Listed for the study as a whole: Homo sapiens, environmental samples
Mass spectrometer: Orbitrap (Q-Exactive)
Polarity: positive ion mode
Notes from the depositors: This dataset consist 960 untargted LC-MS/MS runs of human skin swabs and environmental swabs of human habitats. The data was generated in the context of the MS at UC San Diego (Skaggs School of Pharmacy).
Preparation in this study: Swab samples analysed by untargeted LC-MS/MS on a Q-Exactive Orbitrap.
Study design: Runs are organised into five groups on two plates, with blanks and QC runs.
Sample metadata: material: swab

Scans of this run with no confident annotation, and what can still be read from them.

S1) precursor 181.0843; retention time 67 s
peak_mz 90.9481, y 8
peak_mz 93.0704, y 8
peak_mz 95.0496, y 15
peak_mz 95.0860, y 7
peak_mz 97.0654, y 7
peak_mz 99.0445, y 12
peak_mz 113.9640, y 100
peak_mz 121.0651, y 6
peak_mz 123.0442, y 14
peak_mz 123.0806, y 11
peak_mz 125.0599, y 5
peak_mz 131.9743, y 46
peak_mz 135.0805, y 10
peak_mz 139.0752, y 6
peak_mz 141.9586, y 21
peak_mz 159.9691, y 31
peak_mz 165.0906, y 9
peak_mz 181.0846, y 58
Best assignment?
Tentative composition C8H14NaO3+. This ion alone may not settle the call. Much of the strong signal is not assigned to this ion.

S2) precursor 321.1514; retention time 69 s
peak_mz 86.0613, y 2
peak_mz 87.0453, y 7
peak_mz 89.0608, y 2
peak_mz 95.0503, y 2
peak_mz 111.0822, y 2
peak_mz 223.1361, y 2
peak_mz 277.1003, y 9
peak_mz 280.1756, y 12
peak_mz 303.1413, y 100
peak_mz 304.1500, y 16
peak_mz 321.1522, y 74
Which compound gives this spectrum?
Losses from the precursor: H2O to 303.1413. Ranked ion formulas (unconfirmed): C18H25O3S+ (score 0.22, explains 37%).

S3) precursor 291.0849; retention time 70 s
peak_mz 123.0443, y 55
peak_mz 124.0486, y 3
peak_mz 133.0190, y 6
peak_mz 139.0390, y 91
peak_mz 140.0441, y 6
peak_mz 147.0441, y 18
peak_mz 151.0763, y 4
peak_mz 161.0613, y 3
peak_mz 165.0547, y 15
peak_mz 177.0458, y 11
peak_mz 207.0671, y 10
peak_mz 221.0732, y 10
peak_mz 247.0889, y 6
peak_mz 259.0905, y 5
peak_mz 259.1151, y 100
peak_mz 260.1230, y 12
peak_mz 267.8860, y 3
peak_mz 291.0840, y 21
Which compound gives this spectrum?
[M+H]+ of C15H14O6, probably epicatechin, Oc1cc(O)c2c(c1)OC(c1ccc(O)c(O)c1)C(O)C2. Likely class: Flavonoids.
Structure candidates for C15H14O6 [M+H]+, most likely first: 0.81 epicatechin, Oc1cc(O)c2c(c1)OC(c1ccc(O)c(O)c1)C(O)C2 | 0.03 Oc1cc(O)c(CC2OC2c2ccc(O)c(O)c2)c(O)c1 | 0.16 other
Annotated peaks: 123.0443 = C7H7O2+ | 139.0390 = C7H7O3+ | 147.0441 = C9H7O2+ | 151.0763 = C9H11O2+ | 165.0547 = C9H9O3+ | 291.0840 = C15H15O6+ (precursor)

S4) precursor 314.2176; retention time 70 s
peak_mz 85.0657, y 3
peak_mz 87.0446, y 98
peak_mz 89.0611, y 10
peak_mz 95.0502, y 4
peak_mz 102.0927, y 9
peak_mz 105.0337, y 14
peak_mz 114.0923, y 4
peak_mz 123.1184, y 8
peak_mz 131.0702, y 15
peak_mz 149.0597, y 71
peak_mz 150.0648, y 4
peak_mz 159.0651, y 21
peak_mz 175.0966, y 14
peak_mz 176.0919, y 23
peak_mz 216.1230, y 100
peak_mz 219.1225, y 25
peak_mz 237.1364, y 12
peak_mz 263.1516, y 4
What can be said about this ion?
Tentative composition C13H32NO7+. A better scan would help confirm this.
Annotated peaks: 87.0446 = C4H7O2+ | 105.0337 = C7H5O+ | 131.0702 = C6H11O3+ | 149.0597 = C9H9O2+ | 159.0651 = C7H11O4+ | 216.1230 = C10H18NO4+ (C3H14O3 lost) | 219.1225 = C10H19O5+ (C3H13NO2 lost)

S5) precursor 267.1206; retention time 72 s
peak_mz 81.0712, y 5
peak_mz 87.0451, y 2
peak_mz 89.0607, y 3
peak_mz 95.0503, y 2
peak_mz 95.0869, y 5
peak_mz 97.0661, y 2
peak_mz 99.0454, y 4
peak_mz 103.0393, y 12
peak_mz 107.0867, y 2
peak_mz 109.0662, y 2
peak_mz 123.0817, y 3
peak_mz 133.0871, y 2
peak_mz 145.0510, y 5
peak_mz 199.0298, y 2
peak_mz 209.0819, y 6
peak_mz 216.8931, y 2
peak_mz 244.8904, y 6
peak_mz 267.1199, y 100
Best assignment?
Tentative composition C12H20NaO5+. A better scan would help confirm this.

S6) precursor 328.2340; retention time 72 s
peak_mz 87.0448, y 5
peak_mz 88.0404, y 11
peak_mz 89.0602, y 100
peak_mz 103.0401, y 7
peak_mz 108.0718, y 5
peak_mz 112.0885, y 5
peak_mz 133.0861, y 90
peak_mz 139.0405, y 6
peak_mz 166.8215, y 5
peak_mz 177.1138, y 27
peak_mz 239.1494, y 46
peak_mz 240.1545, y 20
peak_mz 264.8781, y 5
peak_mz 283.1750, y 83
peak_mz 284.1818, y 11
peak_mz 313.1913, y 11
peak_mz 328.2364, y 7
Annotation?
Tentatively CCOCCOCCOCCOCCOCCOCCO (C14H30O7, [M+NH4]+). Likely class: Organooxygen compounds.
Structure candidates for C14H30O7 [M+NH4]+, most likely first: 0.60 CCOCCOCCOCCOCCOCCOCCO | 0.40 other
Annotated peaks: 87.0448 = C4H7O2+ | 89.0602 = C4H9O2+ | 239.1494 = C10H23O6+ (C4H11NO lost) | 283.1750 = C12H27O7+ (C2H7N lost) | 328.2364 = C14H34NO7+ (precursor)

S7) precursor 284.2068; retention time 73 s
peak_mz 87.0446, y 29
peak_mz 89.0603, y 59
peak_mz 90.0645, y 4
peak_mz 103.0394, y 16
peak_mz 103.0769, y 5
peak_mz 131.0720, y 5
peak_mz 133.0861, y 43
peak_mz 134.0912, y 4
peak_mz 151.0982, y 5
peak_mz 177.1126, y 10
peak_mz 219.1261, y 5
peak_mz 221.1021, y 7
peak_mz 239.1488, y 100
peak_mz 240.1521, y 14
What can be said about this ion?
Tentatively 3,6,9,12,15-Pentaoxaheptadecan-1-ol, CCOCCOCCOCCOCCOCCO (C12H26O6, [M+NH4]+). Likely class: Organooxygen compounds.
Structure candidates for C12H26O6 [M+NH4]+, most likely first: 0.53 3,6,9,12,15-Pentaoxaheptadecan-1-ol, CCOCCOCCOCCOCCOCCO | 0.47 other
Annotated peaks: 87.0446 = C4H7O2+ | 89.0603 = C4H9O2+ | 103.0394 = C4H7O3+ | 239.1488 = C10H23O6+ (C2H7N lost)

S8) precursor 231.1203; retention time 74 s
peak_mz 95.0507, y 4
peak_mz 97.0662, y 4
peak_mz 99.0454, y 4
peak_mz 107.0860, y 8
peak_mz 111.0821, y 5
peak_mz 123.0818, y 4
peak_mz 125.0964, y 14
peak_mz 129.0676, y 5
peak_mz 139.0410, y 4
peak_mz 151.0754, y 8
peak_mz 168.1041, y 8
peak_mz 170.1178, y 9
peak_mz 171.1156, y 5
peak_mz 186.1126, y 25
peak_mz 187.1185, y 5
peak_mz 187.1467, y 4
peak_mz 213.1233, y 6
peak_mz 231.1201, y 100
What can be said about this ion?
The ion is C9H20NaO5+. This ion alone may not settle the call.
